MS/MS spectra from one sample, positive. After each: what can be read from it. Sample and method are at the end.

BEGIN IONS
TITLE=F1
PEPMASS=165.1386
82.065 61 C5H8N+ (C5H9N lost)
83.019 8
83.069 11
83.085 10 C6H11+ (C4H6N2 lost)
96.080 49 C6H10N+ (C4H7N lost)
105.034 13
111.117 61 C8H15+ (C2H2N2 lost)
112.120 12
120.079 27
129.062 7
130.065 7
138.127 100 C9H16N+ (HCN lost)
141.070 13
165.139 17 precursor
END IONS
Ion C10H17N2+, likely [M+H]+ of C10H16N2; structure open. This scan alone may not settle the call. Confidence 0.84. Eluted at 197 s.
Possible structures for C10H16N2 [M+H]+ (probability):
- 2,5-diisocyano-2,4-dimethylhexane, [C-]#[N+]C(C)C(C)CC(C)(C)[N+]#[C-] (0.13)
- 1-azabicyclo[4.3.1]decane-8-carbonitrile, N#CC1CC2CCCCN(C1)C2 (0.05)
- not listed (0.82)

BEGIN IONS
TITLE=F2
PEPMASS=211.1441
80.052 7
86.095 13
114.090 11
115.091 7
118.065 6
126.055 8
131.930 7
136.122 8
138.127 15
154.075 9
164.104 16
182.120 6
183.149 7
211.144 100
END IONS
Composition C11H19N2O2+; not identified further. Eluted at 188 s.

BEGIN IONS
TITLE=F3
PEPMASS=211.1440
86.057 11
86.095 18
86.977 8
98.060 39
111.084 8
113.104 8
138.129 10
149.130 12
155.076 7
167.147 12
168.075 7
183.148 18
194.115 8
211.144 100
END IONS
Tentatively Cyclo(proline-leucine), CC(C)CC1NC(=O)C2CCCN2C1=O or a related isomer (C11H18N2O2, [M+H]+). Eluted at 220 s.

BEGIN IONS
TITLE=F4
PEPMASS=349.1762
86.097 13 C5H12N+
100.038 5 C4H6NO2+
107.048 10 C7H7O+
116.075 5
120.080 100
121.087 8
132.104 6
149.065 6
156.104 37
166.087 98 C9H12NO2+ (C9H13NO3 lost)
167.088 10
190.089 6
190.160 4
349.174 14 precursor
END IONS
Ion C18H25N2O5+, likely [M+H]+ of C18H24N2O5; structure open. Confidence 0.85. Eluted at 186 s.

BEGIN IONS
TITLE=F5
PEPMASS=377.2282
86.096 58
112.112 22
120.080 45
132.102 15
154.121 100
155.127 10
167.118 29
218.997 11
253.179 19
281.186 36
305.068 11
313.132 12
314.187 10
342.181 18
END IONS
Ranked ion formulas (unconfirmed): C17H33N2O7+ 0.22. By mass alone: 132.102 C6H14NO2+, 112.112 C7H14N+, 86.096 C5H12N+. Commonly read as 86.096 (leucine or isoleucine immonium), though other structures fit. Eluted at 217 s.

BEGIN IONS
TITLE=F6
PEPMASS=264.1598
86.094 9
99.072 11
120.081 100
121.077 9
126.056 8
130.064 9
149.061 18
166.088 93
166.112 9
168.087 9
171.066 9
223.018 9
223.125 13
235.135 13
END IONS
Composition C15H22NO3+; not identified further. This scan alone may not settle the call. Eluted at 197 s.

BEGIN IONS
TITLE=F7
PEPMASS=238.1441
98.974 3
108.080 2
109.064 5 C7H9O+ (C6H11NO2 lost)
119.084 3 C9H11+ (C4H9NO3 lost)
121.091 2
136.110 5
148.076 8 C9H10NO+ (C4H10O2 lost)
162.089 2
178.122 74 C11H16NO+ (C2H4O2 lost)
178.190 2
179.127 7
198.124 2
221.126 2
238.144 100 precursor
END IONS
Ion C13H20NO3+, likely [M+H]+ of C13H19NO3; structure open. Confidence 0.84. Eluted at 203 s.

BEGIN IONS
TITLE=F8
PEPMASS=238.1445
108.083 2
109.063 2
119.085 2
121.090 3
136.114 9
148.077 9
150.126 5
162.089 3
178.123 77 C11H16NO+ (C2H4O2 lost)
179.127 8
197.130 2
238.144 100 precursor
END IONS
Ion C13H20NO3+, likely [M+H]+ of C13H19NO3; structure open. This scan alone may not settle the call. Confidence 0.82. Eluted at 205 s.

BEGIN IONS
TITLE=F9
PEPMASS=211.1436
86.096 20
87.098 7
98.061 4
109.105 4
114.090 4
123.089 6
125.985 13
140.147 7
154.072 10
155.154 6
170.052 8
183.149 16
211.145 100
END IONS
Tentatively Cyclo(proline-leucine), CC(C)CC1NC(=O)C2CCCN2C1=O or a related isomer (C11H18N2O2, [M+H]+). Eluted at 191 s.

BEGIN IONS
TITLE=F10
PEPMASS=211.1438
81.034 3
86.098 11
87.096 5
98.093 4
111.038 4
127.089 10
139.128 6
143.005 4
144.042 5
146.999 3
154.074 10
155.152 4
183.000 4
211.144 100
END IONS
Ion C11H19N2O2+, likely [M+H]+ of C11H18N2O2; structure open. Eluted at 216 s.

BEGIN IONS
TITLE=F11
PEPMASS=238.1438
92.058 6
94.062 7
119.086 8 C9H11+ (C4H9NO3 lost)
120.081 5
134.096 7 C9H12N+ (C4H8O3 lost)
136.112 17 C9H14N+ (C4H6O3 lost)
137.112 9
148.078 31
150.128 15 C10H16N+ (C3H4O3 lost)
178.122 92 C11H16NO+ (C2H4O2 lost)
179.125 22
215.087 6
227.099 9
238.145 100 precursor
END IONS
Ion C13H20NO3+, likely [M+H]+ of C13H19NO3; structure open. This scan alone may not settle the call. Confidence 0.79. Eluted at 204 s.

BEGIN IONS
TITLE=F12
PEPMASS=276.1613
104.053 47 C4H10NS+ (C9H16O3 lost)
121.069 10 C5H13OS+ (C8H13NO2 lost)
127.113 13 C8H15O+ (C5H11NO2S lost)
128.075 10
133.032 10 C5H9O2S+ (C8H17NO lost)
150.057 100 C5H12NO2S+ (C8H14O lost)
166.086 16
172.973 10
187.091 13
195.082 14 C11H15OS+ (C2H11NO2 lost)
228.159 32 C12H22NO3+ (CH4S lost)
235.938 11
274.277 32
276.161 17 precursor
END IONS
[M+H]+ of C13H25NO3S; best candidate, uncertain: Met-C8:0, CCCCCCCC(=O)NC(CCSC)C(=O)O. Confidence 0.52. Eluted at 207 s.
Possible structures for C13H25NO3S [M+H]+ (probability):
- Met-C8:0, CCCCCCCC(=O)NC(CCSC)C(=O)O (0.52)
- CSCCC(NC(=O)CC(C)C(C)(C)C)C(=O)O (0.06)
- not listed (0.42)

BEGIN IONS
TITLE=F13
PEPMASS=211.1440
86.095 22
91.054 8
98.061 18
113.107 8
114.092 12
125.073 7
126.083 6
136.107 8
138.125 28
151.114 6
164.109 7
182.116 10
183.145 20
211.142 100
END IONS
Composition C11H19N2O2+; not identified further. Eluted at 186 s.

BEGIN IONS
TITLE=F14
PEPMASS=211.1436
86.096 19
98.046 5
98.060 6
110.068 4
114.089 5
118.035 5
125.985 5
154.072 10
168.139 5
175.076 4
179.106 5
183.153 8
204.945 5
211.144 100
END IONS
Tentatively Cyclo(proline-leucine), CC(C)CC1NC(=O)C2CCCN2C1=O or a related isomer (C11H18N2O2, [M+H]+). Eluted at 217 s.

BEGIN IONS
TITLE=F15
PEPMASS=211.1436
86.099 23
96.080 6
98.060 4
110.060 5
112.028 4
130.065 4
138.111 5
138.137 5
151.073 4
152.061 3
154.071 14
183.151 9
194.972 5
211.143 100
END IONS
Ion C11H19N2O2+, likely [M+H]+ of C11H18N2O2; structure open. Eluted at 191 s.

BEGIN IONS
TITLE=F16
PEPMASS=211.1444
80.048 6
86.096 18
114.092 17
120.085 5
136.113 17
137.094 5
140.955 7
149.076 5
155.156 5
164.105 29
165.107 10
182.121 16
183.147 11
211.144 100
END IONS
Composition C11H19N2O2+; not identified further. This scan alone may not settle the call. Eluted at 187 s.

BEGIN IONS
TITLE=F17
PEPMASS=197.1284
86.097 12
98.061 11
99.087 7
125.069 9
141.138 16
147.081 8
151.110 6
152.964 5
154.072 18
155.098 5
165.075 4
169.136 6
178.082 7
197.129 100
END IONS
Ion C10H17N2O2+, likely [M+H]+ of C10H16N2O2; structure open. Eluted at 192 s.

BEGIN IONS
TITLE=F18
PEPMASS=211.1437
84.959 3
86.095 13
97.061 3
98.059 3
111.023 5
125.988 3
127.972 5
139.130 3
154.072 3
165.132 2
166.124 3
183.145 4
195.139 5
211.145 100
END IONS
Ion C11H19N2O2+, likely [M+H]+ of C11H18N2O2; structure open. Eluted at 220 s.

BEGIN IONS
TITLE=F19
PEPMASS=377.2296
86.097 51 C5H12N+
86.976 11
120.080 75
121.083 12
132.100 47
136.111 14 C9H14N+
154.122 100 C9H16NO+
166.083 28
182.117 33 C10H16NO2+ (C7H17NO5 lost)
253.189 23 C14H25N2O2+ (C3H8O5 lost)
268.043 12
281.187 43 C15H25N2O3+ (C2H8O4 lost)
314.187 26
342.183 21
END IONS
Best ion formula, uncertain: C17H33N2O7+. This spectrum alone may not be enough to confirm it. Confidence 0.50. Eluted at 216 s.

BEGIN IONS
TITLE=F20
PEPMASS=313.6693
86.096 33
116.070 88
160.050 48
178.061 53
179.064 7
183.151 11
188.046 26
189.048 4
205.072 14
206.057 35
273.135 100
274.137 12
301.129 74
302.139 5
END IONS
By mass alone: 86.096 C5H12N+. Commonly read as 86.096 (leucine or isoleucine immonium), though other structures fit. Eluted at 188 s.

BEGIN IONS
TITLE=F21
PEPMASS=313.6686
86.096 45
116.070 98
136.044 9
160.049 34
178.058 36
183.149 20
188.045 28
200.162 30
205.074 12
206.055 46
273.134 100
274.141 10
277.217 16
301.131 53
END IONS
By mass alone: 86.096 C5H12N+. Commonly read as 86.096 (leucine or isoleucine immonium), though other structures fit. Eluted at 190 s.

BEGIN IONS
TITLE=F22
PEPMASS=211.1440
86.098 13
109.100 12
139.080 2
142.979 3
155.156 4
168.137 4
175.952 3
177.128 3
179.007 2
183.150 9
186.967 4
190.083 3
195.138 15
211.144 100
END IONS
Ion C11H19N2O2+, likely [M+H]+ of C11H18N2O2; structure open. Eluted at 221 s.

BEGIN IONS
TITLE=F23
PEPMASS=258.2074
84.049 14
86.096 100 C5H12N+ (C9H16O3 lost)
87.011 19
102.964 10
132.102 67 C6H14NO2+ (C8H14O lost)
136.085 18
143.119 10
156.081 12
174.059 10
193.016 10
234.116 10
240.214 12
247.134 15
256.122 16
END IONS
Tentatively Leu-C8:0, CCCCCCCC(=O)NC(CC(C)C)C(=O)O or a related isomer (C14H27NO3, [M+H]+). Class: Carboxylic acids and derivatives. Confidence 0.58. Eluted at 224 s.
Possible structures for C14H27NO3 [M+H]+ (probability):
- Leu-C8:0, CCCCCCCC(=O)NC(CC(C)C)C(=O)O (0.20)
- 2-(octanoylamino)hexanoic acid, CCCCCCCC(=O)NC(CCCC)C(=O)O (0.10)
- not listed (0.70)

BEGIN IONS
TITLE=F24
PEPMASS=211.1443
86.096 18 C5H12N+ (C6H7NO2 lost)
99.094 4
114.089 4
127.065 5
135.091 3 C8H11N2+ (C3H8O2 lost)
138.074 4
140.142 4 C9H18N+ (C2HNO2 lost)
153.069 6
167.154 4 C10H19N2+ (CO2 lost)
183.119 4
183.150 11 C10H19N2O+ (CO lost)
183.192 4
187.080 4
211.143 100 precursor
END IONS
Ion C11H19N2O2+, likely [M+H]+ of C11H18N2O2; structure open. Class: Carboxylic acids and derivatives. Confidence 0.86. Eluted at 223 s.
Possible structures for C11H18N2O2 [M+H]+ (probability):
- Cyclo(proline-leucine), CC(C)CC1NC(=O)C2CCCN2C1=O (0.22)
- CCCCC1NC(=O)C2CCCN2C1=O (0.04)
- not listed (0.74)

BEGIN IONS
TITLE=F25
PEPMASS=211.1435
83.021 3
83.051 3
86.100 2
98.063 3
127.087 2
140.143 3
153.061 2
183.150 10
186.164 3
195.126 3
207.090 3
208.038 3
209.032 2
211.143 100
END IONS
Tentatively Cyclo(proline-leucine), CC(C)CC1NC(=O)C2CCCN2C1=O or a related isomer (C11H18N2O2, [M+H]+). Eluted at 223 s.

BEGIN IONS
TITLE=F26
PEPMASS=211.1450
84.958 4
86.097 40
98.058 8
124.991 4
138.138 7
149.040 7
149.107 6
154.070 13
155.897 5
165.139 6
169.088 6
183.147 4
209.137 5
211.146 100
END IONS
Precursor loses CH2O2 to 165.139. By mass alone: 165.139 C10H17N2+, 149.107 C9H13N2+, 86.097 C5H12N+. Commonly read as 86.097 (leucine or isoleucine immonium), though other structures fit. Eluted at 218 s.

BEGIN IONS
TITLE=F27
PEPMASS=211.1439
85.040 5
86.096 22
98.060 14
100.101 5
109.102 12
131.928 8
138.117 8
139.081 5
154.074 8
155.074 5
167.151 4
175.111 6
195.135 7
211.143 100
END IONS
Ion C11H19N2O2+, likely [M+H]+ of C11H18N2O2; structure open. Eluted at 222 s.

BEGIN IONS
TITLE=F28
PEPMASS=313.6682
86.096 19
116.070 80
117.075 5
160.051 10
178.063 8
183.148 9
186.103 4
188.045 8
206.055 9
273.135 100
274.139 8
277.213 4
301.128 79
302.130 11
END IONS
By mass alone: 86.096 C5H12N+. Commonly read as 86.096 (leucine or isoleucine immonium), though other structures fit. Eluted at 189 s.

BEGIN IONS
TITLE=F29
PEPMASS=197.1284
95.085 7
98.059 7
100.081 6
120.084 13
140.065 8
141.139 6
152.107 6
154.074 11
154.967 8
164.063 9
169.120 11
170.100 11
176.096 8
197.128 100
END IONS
Best ion formula, uncertain: C10H17N2O2+. This scan alone may not settle the call. Eluted at 188 s.

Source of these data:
Study organism: Homo sapiens
Mass spectrometer: maXis
Setting: aerobic
Medium: tryptic soy broth
Method: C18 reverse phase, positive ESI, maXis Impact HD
Material: culture supernatant
Extract: SPE, 100% methanol elution
Title: HMP cultures full set
MassIVE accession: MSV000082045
